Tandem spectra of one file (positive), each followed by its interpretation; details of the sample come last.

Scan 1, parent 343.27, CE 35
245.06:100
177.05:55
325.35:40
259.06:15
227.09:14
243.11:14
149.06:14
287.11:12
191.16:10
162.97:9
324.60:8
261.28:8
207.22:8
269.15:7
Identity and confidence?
Tentative composition C20H39O2S+. This spectrum alone may not be enough to confirm it. The spectrum may be mixed. Eluted at 84.8 min.

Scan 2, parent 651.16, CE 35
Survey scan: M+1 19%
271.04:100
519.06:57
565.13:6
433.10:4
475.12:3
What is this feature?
Ion formula C29H31O17+; adduct and structure open. This scan alone may not settle the call. Estimated probability 0.98. Eluted at 84.8 min.

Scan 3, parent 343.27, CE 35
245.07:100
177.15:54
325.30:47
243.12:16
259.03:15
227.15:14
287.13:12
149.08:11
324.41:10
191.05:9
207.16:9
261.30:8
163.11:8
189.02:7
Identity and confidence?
Tentative composition C20H39O2S+. This spectrum alone may not be enough to confirm it. The spectrum may be mixed. Eluted at 84.8 min.

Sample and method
Listed for the study as a whole: Petroselinum crispum, blank sample
Mass spectrometer: LTQ-FT (Thermo Fisher Scientific)
Sample: tissue: shoot; organism: Petroselinum crispum; cultivar: Paramount; treatment: greenhouse grown, 15N labeled
Title: LC-MS analysis of parsley
Repository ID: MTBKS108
